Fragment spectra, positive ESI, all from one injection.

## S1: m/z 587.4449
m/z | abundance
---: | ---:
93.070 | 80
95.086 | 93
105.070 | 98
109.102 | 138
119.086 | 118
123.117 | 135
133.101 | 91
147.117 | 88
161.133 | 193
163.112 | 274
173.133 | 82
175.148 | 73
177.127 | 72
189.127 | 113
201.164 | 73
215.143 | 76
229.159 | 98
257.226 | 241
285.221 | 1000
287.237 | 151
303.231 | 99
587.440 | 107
Tentative formulas, best first: C40H59O3+ (93% of fragment height). Under C40H59O3+: peaks explained: 303.231 C20H31O2+, 287.237 C20H31O+, 285.221 C20H29O+, 229.159 C16H21O+, 215.143 C15H19O+, 201.164 C15H21+, 189.127 C13H17O+, 177.127 C12H17O+, 175.148 C13H19+, 173.133 C13H17+, 163.112 C11H15O+, 161.133 C12H17+, 147.117 C11H15+, 133.101 C10H13+, 123.117 C9H15+, 119.086 C9H11+, 109.102 C8H13+, 105.070 C8H9+, 95.086 C7H11+, 93.070 C7H9+. RT = 7.7 min

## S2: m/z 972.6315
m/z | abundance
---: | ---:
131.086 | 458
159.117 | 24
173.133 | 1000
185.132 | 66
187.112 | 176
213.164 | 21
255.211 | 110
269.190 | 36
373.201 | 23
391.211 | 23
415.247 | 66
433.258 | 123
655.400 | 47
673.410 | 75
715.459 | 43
Small ions: 173.133 C13H17+, 131.086 C10H11+. RT = 7.7 min

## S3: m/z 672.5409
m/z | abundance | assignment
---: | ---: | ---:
81.071 | 340 | C6H9+
83.086 | 258 | C6H11+
85.102 | 237 | C6H13+
95.086 | 475 | C7H11+
97.102 | 375 | C7H13+
107.086 | 89 | C8H11+
109.101 | 305 | C8H13+
123.117 | 146 | C9H15+
125.096 | 348 | C8H13O+
137.133 | 118 | C10H17+
155.143 | 149 | C10H19O+
189.112 | 397 | C9H17O4+
213.112 | 174 | C11H17O4+
227.128 | 1000 | C12H19O4+
399.274 | 415 | C22H39O6+
455.335 | 120 | 
467.410 | 490 | C29H55O4+
481.428 | 141 | C30H57O4+
483.368 | 432 | C28H51O6+
495.441 | 422 | C31H59O4+
537.456 | 150 | C36H59NO2+•
637.505 | 257 | C38H69O7+ (loss of H2O + NH3)
Ion formula probably C38H74NO8+. RT = 7.7 min

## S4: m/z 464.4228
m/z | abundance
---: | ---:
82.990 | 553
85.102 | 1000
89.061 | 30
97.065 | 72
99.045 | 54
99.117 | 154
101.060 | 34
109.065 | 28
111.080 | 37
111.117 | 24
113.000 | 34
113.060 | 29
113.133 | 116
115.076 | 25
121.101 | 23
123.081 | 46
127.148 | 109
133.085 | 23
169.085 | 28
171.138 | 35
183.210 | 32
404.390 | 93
Small ions: 127.148 C9H19+, 113.133 C8H17+, 99.117 C7H15+, 99.045 C5H7O2+, 97.065 C6H9O+, 85.102 C6H13+. RT = 7.8 min

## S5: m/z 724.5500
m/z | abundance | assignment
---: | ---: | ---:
81.070 | 82 | C6H9+
83.086 | 68 | C6H11+
95.086 | 145 | C7H11+
109.102 | 109 | C8H13+
111.117 | 112 | C8H15+
123.117 | 79 | C9H15+
125.133 | 139 | C9H17+
133.101 | 88 | C10H13+
135.117 | 381 | C10H15+
149.133 | 76 | C11H17+
163.149 | 69 | C12H19+
173.133 | 271 | C13H17+
177.164 | 370 | C13H21+
189.164 | 117 | C14H21+
205.196 | 70 | C15H25+
255.211 | 87 | C19H27+
257.227 | 99 | C19H29+
259.242 | 1000 | C19H31+
261.258 | 127 | C19H33+
401.270 | 72 | C25H37O4+
403.285 | 243 | C25H39O4+
405.301 | 81 | C25H41O4+
Ion formula probably C45H74NO6+. RT = 7.8 min

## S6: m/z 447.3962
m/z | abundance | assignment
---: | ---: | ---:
82.990 | 580 | H4O3P+
85.102 | 1000 | C6H13+
86.061 | 27 | 
99.117 | 106 | C7H15+
113.133 | 73 | C8H17+
127.148 | 43 | C9H19+
Ion formula probably C26H56O3P+. RT = 7.8 min.
Structure candidates for C26H55O3P [M+H]+, most likely first: ditridecyl hydrogen phosphite, CCCCCCCCCCCCCOP(O)OCCCCCCCCCCCCC, p=0.21 | didodecyl ethyl phosphite, CCCCCCCCCCCCOP(OCC)OCCCCCCCCCCCC, p=0.07 | none of these, p=0.72

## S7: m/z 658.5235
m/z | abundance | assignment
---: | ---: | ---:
81.070 | 121 | C6H9+
83.086 | 68 | C6H11+
85.102 | 97 | C6H13+
95.086 | 259 | C7H11+
97.102 | 64 | C7H13+
101.060 | 83 | C5H9O2+
109.102 | 149 | C8H13+
111.044 | 163 | C6H7O2+
111.117 | 50 | C8H15+
123.117 | 86 | C9H15+
129.055 | 64 | C6H9O3+
185.081 | 277 | C9H13O4+
211.206 | 52 | C14H27O+
257.211 | 32 | 
285.243 | 155 | C17H33O3+
385.259 | 91 | C21H37O6+
399.275 | 38 | 
413.289 | 195 | C23H41O6+
427.305 | 64 | 
441.320 | 75 | C25H45O6+
467.410 | 280 | C29H55O4+
495.441 | 1000 | C31H59O4+
Likely formula C37H68O8 ([M+NH4]+, ion C37H72NO8+). RT = 7.9 min

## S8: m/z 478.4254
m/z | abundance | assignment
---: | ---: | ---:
81.071 | 59 | C6H9+
82.990 | 52 | 
83.086 | 35 | C6H11+
85.102 | 104 | C6H13+
93.070 | 31 | C7H9+
95.050 | 40 | C6H7O+
95.086 | 55 | C7H11+
97.065 | 34 | C6H9O+
107.086 | 38 | C8H11+
109.102 | 33 | C8H13+
113.000 | 189 | 
119.086 | 30 | C9H11+
121.102 | 25 | C9H13+
123.081 | 36 | C8H11O+
135.117 | 23 | 
375.361 | 41 | 
390.410 | 225 | C27H52N+ (loss of C3H4O3)
405.372 | 52 | C27H49O2+ (loss of C3H7NO)
406.404 | 41 | C27H52NO+ (loss of C3H4O2)
418.404 | 399 | C28H52NO+ (loss of C2H4O2)
436.415 | 589 | C28H54NO2+ (loss of C2H2O)
478.425 | 1000 | precursor
Ion formula probably C30H56NO3+. RT = 7.9 min

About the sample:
Mass spectrometer: Q Exactive
Preparation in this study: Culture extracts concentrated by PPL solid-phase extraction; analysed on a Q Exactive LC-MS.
Study design: The design appears to include several culture groups (coded 1, 2 and C) with blanks and a pooled QC.
Run type: pooled QC
Title: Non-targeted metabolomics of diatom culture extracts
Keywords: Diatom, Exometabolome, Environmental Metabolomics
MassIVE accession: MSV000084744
